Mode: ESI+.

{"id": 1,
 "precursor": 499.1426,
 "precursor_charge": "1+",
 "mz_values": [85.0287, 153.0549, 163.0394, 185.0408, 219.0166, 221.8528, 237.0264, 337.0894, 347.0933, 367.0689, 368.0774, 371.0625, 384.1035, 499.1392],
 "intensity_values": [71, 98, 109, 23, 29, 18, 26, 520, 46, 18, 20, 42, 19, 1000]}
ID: Precursor loses C6H10O5 to 337.0894. Low-mass fragments fit 153.0549 C8H9O3+, 85.0287 C4H5O2+. RT = 156 s

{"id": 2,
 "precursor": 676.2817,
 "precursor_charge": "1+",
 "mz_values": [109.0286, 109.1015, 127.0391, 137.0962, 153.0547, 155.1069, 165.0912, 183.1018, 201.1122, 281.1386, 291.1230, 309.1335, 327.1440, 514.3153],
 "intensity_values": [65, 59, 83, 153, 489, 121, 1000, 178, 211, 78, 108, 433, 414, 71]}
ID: Tentative composition C30H46NO16+. RT = 296 s.
Peak assignments: 109.0286 = C6H5O2+; 109.1015 = C8H13+; 127.0391 = C6H7O3+; 137.0962 = C9H13O+; 153.0547 = C8H9O3+; 155.1069 = C9H15O2+; 165.0912 = C10H13O2+; 183.1018 = C10H15O3+; 201.1122 = C10H17O4+; 281.1386 = C15H21O5+; 291.1230 = C16H19O5+; 309.1335 = C16H21O6+; 327.1440 = C16H23O7+

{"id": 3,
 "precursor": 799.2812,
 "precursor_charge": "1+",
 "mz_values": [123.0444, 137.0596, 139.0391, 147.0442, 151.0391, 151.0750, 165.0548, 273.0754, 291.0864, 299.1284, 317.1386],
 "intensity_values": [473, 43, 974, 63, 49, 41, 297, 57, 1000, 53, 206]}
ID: Low-mass fragments fit 139.0391 C7H7O3+, 123.0444 C7H7O2+. RT = 227 s

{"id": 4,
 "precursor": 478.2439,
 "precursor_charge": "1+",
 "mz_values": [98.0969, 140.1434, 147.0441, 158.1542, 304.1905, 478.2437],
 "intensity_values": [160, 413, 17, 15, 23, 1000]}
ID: Formula candidates: C25H36NO8+ (score 0.85, explains 100%). Assuming C25H36NO8+: fragment formulas: 304.1905 C18H26NO3+, 147.0441 C9H7O2+. RT = 207 s

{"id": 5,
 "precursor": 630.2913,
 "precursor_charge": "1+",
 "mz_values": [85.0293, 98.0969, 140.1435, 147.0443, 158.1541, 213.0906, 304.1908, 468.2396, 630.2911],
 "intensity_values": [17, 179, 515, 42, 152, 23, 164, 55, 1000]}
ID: Precursor loses C6H10O5 to 468.2396. Formula candidates: C33H44NO11+ (score 0.57, explains 98%). Assuming C33H44NO11+: peaks explained: 468.2396 C27H34NO6+, 304.1908 C18H26NO3+, 213.0906 C14H13O2+, 158.1541 C9H20NO+, 147.0443 C9H7O2+. RT = 239 s

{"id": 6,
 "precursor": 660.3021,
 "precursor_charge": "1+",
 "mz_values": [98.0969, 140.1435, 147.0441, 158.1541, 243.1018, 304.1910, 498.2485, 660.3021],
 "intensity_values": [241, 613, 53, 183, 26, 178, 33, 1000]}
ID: Formula candidates: C34H46NO12+ (score 0.59, explains 100%). Assuming C34H46NO12+: main product ions: 498.2485 C28H36NO7+, 304.1910 C18H26NO3+, 243.1018 C15H15O3+, 158.1541 C9H20NO+, 147.0441 C9H7O2+. RT = 240 s

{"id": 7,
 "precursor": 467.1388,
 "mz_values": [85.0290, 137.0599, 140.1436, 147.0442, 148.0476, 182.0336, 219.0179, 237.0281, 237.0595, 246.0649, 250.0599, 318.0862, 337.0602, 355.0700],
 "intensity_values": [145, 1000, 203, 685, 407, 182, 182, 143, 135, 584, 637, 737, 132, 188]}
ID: Low-mass fragments fit 140.1436 C9H18N+, 85.0290 C4H5O2+. RT = 204 s

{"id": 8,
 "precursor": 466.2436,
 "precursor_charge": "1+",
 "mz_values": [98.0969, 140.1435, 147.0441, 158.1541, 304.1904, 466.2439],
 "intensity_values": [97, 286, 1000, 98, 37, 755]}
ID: Likely formula C24H35NO8 ([M+H]+, ion C24H36NO8+). RT = 206 s.
Ranked candidates for C24H35NO8 [M+H]+: CC(CC1CCCCN1C)OC(=O)C=Cc1ccc(OC2OC(CO)C(O)C(O)C2O)cc1 (in silico), p=0.14; other, p=0.86
Peak assignments: 98.0969 = C6H12N+; 140.1435 = C9H18N+; 147.0441 = C9H7O2+; 158.1541 = C9H20NO+; 466.2439 = precursor

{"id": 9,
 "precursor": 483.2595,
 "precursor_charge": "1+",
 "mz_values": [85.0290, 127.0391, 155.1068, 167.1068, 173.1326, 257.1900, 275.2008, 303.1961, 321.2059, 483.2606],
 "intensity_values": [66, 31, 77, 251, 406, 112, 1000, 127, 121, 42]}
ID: Precursor loses C6H10O5 to 321.2059, C6H12O6 to 303.1961. Formula candidates: C25H39O9+ (score 0.82, explains 100%). Assuming C25H39O9+: main product ions: 321.2059 C19H29O4+, 303.1961 C19H27O3+, 275.2008 C18H27O2+, 257.1900 C18H25O+, 173.1326 C13H17+, 167.1068 C10H15O2+, 155.1068 C9H15O2+, 85.0290 C4H5O2+. RT = 328 s

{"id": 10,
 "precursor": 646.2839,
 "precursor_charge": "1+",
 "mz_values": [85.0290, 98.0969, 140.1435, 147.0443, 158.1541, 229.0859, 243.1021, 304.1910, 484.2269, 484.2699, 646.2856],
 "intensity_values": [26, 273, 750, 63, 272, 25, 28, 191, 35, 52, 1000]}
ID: Low-mass fragments fit 158.1541 C9H20NO+, 140.1435 C9H18N+, 98.0969 C6H12N+. Formula candidates: C31H45NNaO12+ (score 0.18, explains 100%); C33H44NO12+ (score 0.10, explains 100%). RT = 241 s

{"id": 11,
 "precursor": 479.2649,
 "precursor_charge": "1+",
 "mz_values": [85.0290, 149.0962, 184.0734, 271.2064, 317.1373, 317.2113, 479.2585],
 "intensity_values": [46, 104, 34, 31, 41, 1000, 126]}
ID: Tentative composition C26H39O8+. RT = 341 s.
Peak assignments: 85.0290 = C4H5O2+; 149.0962 = C10H13O+; 317.1373 = C18H21O5+; 317.2113 = C20H29O3+

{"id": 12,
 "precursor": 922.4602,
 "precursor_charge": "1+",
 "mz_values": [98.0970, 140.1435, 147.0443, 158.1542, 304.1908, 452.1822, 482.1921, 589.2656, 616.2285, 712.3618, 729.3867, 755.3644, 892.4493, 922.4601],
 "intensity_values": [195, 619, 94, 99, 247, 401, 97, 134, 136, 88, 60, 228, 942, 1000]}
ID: Precursor loses CH2O to 892.4493. Low-mass fragments fit 158.1542 C9H20NO+, 140.1435 C9H18N+, 98.0970 C6H12N+. RT = 305 s

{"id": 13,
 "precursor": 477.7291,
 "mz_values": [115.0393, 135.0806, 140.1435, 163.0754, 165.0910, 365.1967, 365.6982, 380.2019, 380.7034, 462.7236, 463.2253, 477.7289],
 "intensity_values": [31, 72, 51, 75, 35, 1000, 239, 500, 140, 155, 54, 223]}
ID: Low-mass fragments fit 140.1435 C9H18N+, 135.0806 C9H11O+. RT = 290 s

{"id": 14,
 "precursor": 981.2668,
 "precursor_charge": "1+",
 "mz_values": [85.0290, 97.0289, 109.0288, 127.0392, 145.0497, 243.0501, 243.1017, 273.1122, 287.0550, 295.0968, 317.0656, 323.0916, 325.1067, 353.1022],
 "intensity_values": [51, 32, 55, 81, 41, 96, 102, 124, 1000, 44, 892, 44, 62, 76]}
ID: Low-mass fragments fit 127.0392 C6H7O3+, 109.0288 C6H5O2+, 85.0290 C4H5O2+. RT = 281 s

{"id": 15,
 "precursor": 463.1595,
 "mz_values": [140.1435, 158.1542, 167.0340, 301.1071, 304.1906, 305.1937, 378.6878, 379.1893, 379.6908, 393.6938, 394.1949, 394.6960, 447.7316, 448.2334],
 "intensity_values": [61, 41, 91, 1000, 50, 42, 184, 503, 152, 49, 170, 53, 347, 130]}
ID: Tentative composition C23H27O10+. Some main peaks are unassigned, so the spectrum may be mixed. RT = 306 s

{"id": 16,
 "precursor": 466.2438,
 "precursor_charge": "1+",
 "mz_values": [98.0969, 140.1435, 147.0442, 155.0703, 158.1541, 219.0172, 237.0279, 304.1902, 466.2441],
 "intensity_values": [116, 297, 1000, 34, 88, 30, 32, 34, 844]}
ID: Likely formula C24H35NO8 ([M+H]+, ion C24H36NO8+). Likely class: Organooxygen compounds. RT = 125 s.
Ranked candidates for C24H35NO8 [M+H]+: CC(CC1CCCCN1C)OC(=O)C=Cc1ccc(OC2OC(CO)C(O)C(O)C2O)cc1 (in silico), p=0.14; other, p=0.86
Peak assignments: 98.0969 = C6H12N+; 140.1435 = C9H18N+; 147.0442 = C9H7O2+; 158.1541 = C9H20NO+; 466.2441 = precursor

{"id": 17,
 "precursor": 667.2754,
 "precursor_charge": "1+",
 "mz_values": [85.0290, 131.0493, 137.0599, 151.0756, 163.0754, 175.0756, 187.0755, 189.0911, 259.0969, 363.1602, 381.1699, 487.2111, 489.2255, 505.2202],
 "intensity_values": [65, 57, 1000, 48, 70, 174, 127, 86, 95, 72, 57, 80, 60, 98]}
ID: Tentative composition C36H43O12+. RT = 231 s.
Peak assignments: 85.0290 = C4H5O2+; 131.0493 = C9H7O+; 137.0599 = C8H9O2+; 151.0756 = C9H11O2+; 163.0754 = C10H11O2+; 175.0756 = C11H11O2+; 187.0755 = C12H11O2+; 189.0911 = C12H13O2+; 259.0969 = C15H15O4+; 363.1602 = C23H23O4+; 381.1699 = C23H25O5+; 487.2111 = C30H31O6+; 489.2255 = C30H33O6+; 505.2202 = C30H33O7+

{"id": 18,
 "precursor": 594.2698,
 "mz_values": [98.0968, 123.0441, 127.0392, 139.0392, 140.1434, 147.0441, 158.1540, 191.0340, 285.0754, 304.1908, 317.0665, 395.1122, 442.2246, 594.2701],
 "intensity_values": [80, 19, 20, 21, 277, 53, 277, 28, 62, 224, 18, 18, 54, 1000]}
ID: Likely formula C33H39NO9 ([M+H]+, ion C33H40NO9+). RT = 122 s.
Peak assignments: 98.0968 = C6H12N+; 123.0441 = C7H7O2+; 127.0392 = C6H7O3+; 139.0392 = C7H7O3+; 140.1434 = C9H18N+; 147.0441 = C9H7O2+; 158.1540 = C9H20NO+; 191.0340 = C10H7O4+; 285.0754 = C16H13O5+; 304.1908 = C18H26NO3+; 317.0665 = C16H13O7+; 395.1122 = C22H19O7+; 442.2246 = C25H32NO6+; 594.2701 = precursor

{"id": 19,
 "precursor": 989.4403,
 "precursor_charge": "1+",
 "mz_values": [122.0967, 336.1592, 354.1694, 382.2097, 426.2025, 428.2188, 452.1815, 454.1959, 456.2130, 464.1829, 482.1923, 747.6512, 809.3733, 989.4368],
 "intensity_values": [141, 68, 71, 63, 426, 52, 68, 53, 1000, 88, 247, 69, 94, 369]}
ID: Likely formula C25H34O10 ([2M+H]+, ion C50H69O20+). This ion alone may not settle the call. RT = 326 s.
Peak assignments: 426.2025 = C25H30O6+•; 456.2130 = C26H32O7+•; 482.1923 = C27H30O8+•; 809.3733 = C44H57O14+; 989.4368 = precursor

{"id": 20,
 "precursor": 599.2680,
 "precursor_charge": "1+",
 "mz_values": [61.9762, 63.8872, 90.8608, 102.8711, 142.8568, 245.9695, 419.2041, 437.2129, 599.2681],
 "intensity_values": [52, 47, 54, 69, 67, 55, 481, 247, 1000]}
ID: Tentative composition C27H44NaO13+. RT = 361 s.
Peak assignments: 419.2041 = C21H32NaO7+; 437.2129 = C21H34NaO8+; 599.2681 = precursor

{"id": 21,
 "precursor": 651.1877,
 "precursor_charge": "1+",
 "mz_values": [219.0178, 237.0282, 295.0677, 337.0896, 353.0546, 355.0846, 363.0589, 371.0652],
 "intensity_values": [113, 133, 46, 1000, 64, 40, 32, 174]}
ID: Not annotated. RT = 160 s

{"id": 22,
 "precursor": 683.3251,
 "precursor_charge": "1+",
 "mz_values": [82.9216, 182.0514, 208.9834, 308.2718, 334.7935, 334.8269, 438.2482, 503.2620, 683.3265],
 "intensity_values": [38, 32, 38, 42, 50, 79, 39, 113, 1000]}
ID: Tentative composition C32H52NaO14+. RT = 355 s

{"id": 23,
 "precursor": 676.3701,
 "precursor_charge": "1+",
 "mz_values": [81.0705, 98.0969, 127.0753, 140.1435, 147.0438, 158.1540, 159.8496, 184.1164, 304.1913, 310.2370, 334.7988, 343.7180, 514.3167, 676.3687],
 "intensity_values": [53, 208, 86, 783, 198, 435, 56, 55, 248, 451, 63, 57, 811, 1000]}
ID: Precursor loses C6H10O5 to 514.3167. Low-mass fragments fit 158.1540 C9H20NO+, 140.1435 C9H18N+, 98.0969 C6H12N+, 81.0705 C6H9+. RT = 259 s

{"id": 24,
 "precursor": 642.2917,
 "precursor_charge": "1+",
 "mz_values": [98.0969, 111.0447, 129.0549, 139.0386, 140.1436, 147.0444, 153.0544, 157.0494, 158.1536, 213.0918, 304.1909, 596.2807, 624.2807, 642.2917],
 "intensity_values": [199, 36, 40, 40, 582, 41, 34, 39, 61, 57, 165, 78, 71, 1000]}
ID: Precursor loses H2O to 624.2807. Formula candidates: C34H44NO11+ (score 0.73, explains 89%); C32H45NNaO11+ (score 0.14, explains 94%). Assuming C34H44NO11+: main product ions: 624.2807 C34H42NO10+, 304.1909 C18H26NO3+, 213.0918 C14H13O2+, 158.1536 C9H20NO+, 157.0494 C7H9O4+, 153.0544 C8H9O3+, 147.0444 C9H7O2+, 140.1436 C9H18N+, 139.0386 C7H7O3+, 129.0549 C6H9O3+, 111.0447 C6H7O2+, 98.0969 C6H12N+. RT = 262 s

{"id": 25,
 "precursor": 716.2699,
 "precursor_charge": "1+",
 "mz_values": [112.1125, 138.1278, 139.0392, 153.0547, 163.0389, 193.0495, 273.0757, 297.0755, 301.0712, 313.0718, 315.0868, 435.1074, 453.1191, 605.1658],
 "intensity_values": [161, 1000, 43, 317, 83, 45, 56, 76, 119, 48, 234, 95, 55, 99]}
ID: Low-mass fragments fit 153.0547 C8H9O3+, 138.1278 C9H16N+, 112.1125 C7H14N+. Formula candidates: C39H42NO12+ (score 0.49, explains 90%). RT = 119 s

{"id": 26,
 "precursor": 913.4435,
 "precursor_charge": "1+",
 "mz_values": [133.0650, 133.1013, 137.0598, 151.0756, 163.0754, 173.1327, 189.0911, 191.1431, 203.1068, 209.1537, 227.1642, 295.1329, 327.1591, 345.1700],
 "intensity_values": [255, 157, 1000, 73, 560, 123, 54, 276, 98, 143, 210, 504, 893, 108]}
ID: Low-mass fragments fit 173.1327 C13H17+, 133.1013 C10H13+. RT = 272 s

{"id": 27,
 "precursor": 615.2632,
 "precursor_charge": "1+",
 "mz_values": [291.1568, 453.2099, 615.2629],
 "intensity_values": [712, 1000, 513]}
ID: Likely formula C27H44O14 ([M+Na]+, ion C27H44NaO14+). RT = 311 s.
Peak assignments: 291.1568 = C15H24NaO4+; 453.2099 = C21H34NaO9+; 615.2629 = precursor

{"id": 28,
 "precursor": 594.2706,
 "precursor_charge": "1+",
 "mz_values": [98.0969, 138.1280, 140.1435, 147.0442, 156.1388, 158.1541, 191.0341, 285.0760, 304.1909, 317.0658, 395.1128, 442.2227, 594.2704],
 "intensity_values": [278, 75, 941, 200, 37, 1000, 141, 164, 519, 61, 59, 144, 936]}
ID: Likely formula C33H39NO9 ([M+H]+, ion C33H40NO9+). RT = 249 s.
Peak assignments: 98.0969 = C6H12N+; 138.1280 = C9H16N+; 140.1435 = C9H18N+; 147.0442 = C9H7O2+; 158.1541 = C9H20NO+; 191.0341 = C10H7O4+; 285.0760 = C16H13O5+; 304.1909 = C18H26NO3+; 317.0658 = C16H13O7+; 395.1128 = C22H19O7+; 442.2227 = C25H32NO6+; 594.2704 = precursor

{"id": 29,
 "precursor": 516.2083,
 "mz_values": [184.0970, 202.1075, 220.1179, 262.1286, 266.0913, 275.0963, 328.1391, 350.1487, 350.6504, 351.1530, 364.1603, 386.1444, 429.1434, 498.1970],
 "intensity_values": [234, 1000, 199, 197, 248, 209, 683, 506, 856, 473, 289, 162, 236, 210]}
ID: Precursor loses H2O to 498.1970. RT = 256 s

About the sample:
Sample origin: Picea glauca
MS platform: Orbitrap Fusion
Study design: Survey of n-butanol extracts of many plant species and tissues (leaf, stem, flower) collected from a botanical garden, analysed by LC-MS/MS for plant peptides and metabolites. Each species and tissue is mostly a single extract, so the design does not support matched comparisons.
Setting: botanical garden, adult live plants
Material: leaf
Project: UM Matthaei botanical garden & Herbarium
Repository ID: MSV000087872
